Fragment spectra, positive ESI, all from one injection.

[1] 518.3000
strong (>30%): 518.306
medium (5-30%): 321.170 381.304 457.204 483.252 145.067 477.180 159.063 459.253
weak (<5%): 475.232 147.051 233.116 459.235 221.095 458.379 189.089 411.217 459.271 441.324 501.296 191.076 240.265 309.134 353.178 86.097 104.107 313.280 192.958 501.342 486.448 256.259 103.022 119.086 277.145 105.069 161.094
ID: Small ions: 104.107 C5H14NO+, 86.097 C5H12N+. Eluted at 1.9 min.

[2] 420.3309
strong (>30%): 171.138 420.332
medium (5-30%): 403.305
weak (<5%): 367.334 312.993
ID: [M+NH4]+ of C22H42O6; best candidate, uncertain: Triethylene glycol bis(2-ethylhexanoate), CCCCC(CC)C(=O)OCCOCCOCCOC(=O)C(CC)CCCC. (p = 0.55). Eluted at 2.3 min.
Assigned peaks: 420.332: C22H46NO6+ (precursor); 403.305: C22H43O6+; 171.138: C10H19O2+
Possible structures for C22H42O6 [M+NH4]+ (probability): Triethylene glycol bis(2-ethylhexanoate), CCCCC(CC)C(=O)OCCOCCOCCOC(=O)C(CC)CCCC (55%); CCCCC(CC)C(=O)OC(C)OCCOC(C)OC(=O)C(CC)CCCC (3%); CCCC(CCC)C(=O)OCCOCCOCCOC(=O)C(CCC)CCC (in silico) (3%); other (39%)

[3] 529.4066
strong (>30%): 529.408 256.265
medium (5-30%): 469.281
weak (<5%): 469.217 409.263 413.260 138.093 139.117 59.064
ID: The ion is C28H58NaO7+. This ion alone may not settle the call. Eluted at 3.5 min.

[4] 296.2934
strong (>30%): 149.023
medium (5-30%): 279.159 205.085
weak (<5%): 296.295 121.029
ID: Best ion formula, uncertain: C19H38NO+. The call may need more than this one scan. Some main peaks are unassigned, so the spectrum may be mixed. Eluted at 3.6 min.

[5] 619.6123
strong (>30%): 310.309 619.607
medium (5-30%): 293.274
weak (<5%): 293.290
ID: The ion at 310.309 would be the monomer if this is a proton-bound dimer. Candidate ion formulas, none certain: C40H79N2O2+ (score 0.75, explains 61%). The first would be C40H78N2O2 as [M+H]+. Eluted at 3.6 min.

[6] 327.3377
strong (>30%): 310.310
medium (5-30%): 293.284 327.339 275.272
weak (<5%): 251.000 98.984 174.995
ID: Best ion formula, uncertain: C20H43N2O+. This ion alone may not settle the call. (p = 0.62). Eluted at 3.6 min.
Assigned peaks: 327.339: C20H43N2O+ (precursor); 310.310: C20H40NO+

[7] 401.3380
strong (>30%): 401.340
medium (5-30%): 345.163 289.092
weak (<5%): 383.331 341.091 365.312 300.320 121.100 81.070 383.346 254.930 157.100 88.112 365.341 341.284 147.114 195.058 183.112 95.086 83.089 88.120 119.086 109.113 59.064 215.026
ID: Best ion formula, uncertain: C27H45O2+. A better scan would help confirm this. Eluted at 3.7 min.

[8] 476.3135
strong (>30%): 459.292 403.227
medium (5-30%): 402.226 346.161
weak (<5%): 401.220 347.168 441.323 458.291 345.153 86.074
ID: Candidate ion formulas, none certain: C31H42NO3+ (score 0.21, explains 45%). Eluted at 3.7 min.

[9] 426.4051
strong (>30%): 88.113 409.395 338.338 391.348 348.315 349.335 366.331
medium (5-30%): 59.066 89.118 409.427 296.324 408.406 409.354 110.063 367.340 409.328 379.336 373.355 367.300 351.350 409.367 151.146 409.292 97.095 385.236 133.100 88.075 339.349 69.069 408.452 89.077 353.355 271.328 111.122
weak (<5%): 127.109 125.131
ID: Small ions: 88.113 C5H14N+, 69.069 C5H9+. Eluted at 4.4 min.

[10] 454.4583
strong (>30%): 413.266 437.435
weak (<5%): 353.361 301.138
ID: Best ion formula, uncertain: C29H60NO2+. Some main peaks are unassigned, so the spectrum may be mixed. Eluted at 4.8 min.

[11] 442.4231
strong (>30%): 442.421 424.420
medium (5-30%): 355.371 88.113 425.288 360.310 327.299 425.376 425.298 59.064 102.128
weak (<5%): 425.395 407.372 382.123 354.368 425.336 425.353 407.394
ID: Best ion formula, uncertain: C27H56NO3+. Eluted at 4.9 min.

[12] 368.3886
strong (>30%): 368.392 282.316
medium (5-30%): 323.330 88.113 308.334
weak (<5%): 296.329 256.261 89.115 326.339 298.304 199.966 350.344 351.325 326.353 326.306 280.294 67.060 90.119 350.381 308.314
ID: Candidate ion formulas, none certain: C24H50NO+ (score 0.86, explains 37%). The first would be C24H49NO as [M+H]+. Under C24H50NO+: fragment formulas: 323.330 C22H43O+, 296.329 C20H42N+, 282.316 C19H40N+. Eluted at 5.1 min.

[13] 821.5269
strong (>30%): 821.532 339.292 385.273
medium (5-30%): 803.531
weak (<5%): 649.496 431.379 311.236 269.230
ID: Best ion formula, uncertain: C46H78O10P+. This ion alone may not settle the call. Eluted at 5.1 min.

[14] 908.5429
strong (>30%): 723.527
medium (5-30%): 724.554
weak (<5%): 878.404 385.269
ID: Best ion formula, uncertain: C52H79NO10P+. A better scan would help confirm this. (p = 0.86). Eluted at 5.2 min.

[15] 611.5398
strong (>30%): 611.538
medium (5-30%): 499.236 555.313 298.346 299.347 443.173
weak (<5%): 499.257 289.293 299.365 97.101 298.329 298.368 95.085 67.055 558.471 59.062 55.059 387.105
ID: Small ions: 97.101 C7H13+, 95.085 C7H11+. Eluted at 5.7 min.

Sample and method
Source: Mus musculus
Material: dorsal root ganglia
Time: 16 weeks of age
Treatment: high-fat diet
Strain: C57BL/6
Data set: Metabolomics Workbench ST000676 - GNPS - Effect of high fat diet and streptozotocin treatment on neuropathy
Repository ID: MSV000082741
